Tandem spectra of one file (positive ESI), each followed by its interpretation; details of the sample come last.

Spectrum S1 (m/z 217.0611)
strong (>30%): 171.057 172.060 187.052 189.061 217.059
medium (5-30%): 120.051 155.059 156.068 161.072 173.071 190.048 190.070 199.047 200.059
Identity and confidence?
Precursor loses CH2O to 187.052, CO2 to 173.071, CH2O2 to 171.057. Formula: undetermined. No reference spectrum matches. It comes off at 2.2 min.

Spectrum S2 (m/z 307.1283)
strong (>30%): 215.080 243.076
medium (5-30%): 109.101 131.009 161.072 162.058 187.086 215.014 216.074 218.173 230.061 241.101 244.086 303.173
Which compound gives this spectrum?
Best ion formula, uncertain: C15H19N2O5+. (p = 0.66). It comes off at 3.5 min.
Fragment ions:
  243.076: C13H11N2O3+
  216.074: C8H12N2O5+•
  215.080: C12H11N2O2+
  187.086: C11H11N2O+
  131.009: C3H3N2O4+
  109.101: C8H13+

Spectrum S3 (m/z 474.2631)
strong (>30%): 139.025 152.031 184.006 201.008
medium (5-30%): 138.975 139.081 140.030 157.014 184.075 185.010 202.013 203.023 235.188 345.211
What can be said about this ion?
C25H41NNaO4S+; most likely C25H41NO4S as [M+Na]+. No structure assigned. Likely class: Prenol lipids. (p = 0.84). It comes off at 6.3 min.
Chance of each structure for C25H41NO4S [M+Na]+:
  CC(=O)NC(CS(=O)CC=C(C)CCC=C(C)CCC=C(C)CCC=C(C)C)C(=O)O (0.48)
  something else (0.52)
Fragment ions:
  345.211: C18H33O4S+
  201.008: C7H7NO4S+•
  184.075: C12H10NO+
  184.006: C7H6NO3S+
  152.031: C5H7NNaO3+

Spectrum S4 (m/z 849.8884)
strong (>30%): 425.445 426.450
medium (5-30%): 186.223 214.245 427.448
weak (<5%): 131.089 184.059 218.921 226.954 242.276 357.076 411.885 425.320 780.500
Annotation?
Best ion formula, uncertain: C54H113N4O2+. This ion alone may not settle the call. (p = 0.52). It comes off at 9.1 min.
Fragment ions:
  425.445: C27H57N2O+

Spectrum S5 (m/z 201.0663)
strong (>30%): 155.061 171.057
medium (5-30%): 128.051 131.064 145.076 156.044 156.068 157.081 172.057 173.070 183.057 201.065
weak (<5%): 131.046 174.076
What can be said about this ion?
Best ion formula, uncertain: C11H9N2O2+. The call may need more than this one scan. (p = 0.83). It comes off at 2.5 min.
Fragment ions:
  201.065: C11H9N2O2+ precursor
  173.070: C10H9N2O+
  156.068: C10H8N2+•
  156.044: C10H6NO+
  155.061: C10H7N2+
  145.076: C9H9N2+

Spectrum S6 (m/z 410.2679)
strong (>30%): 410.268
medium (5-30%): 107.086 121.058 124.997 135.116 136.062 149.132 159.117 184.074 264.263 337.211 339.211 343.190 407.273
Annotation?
By mass alone: 159.117 C12H15+, 149.132 C11H17+, 107.086 C8H11+. Formula: undetermined. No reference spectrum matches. It comes off at 7.3 min.

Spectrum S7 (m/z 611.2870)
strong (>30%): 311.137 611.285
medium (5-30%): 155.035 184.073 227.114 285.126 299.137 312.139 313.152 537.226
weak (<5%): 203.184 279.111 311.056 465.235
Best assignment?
Best ion formula, uncertain: C35H39N4O6+. (p = 0.78). It comes off at 6.1 min.
Chance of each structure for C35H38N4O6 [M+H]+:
  COc1cc(-c2ccc(N3CCCN(c4ccc(-c5cc(OC)c(C(C)=O)c(OC)c5)cn4)CC3)nc2)cc(OC)c1C(C)=O (0.20)
  C=CC1=C(C)C(O)=NC1=Cc1[nH]c(C=C2N=C(C=C3N=C(O)C(C=C)=C3C)C(C)=C2CCC(=O)OC)c(CCC(=O)OC)c1C (0.05)
  CCC1c2cc3[nH]c4c(c3C)C(=O)C(C(=O)OC)c4c3nc(cc4[nH]c(cc(n2)C1C)c(C(C)=O)c4C)C(C)C3CCC(=O)O (0.04)
  something else (0.71)
Fragment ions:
  611.285: C35H39N4O6+ precursor
  465.235: C34H29N2+
  313.152: C13H21N4O5+
  311.137: C18H19N2O3+
  279.111: C17H15N2O2+
  227.114: C9H15N4O3+

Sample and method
Source given for the study: animalia
Instrument: maXis
Preparation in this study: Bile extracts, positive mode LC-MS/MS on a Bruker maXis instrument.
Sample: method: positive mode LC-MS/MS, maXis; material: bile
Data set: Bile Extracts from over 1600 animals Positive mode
Keywords: Bile Acids, Animals, Bile Salts
Repository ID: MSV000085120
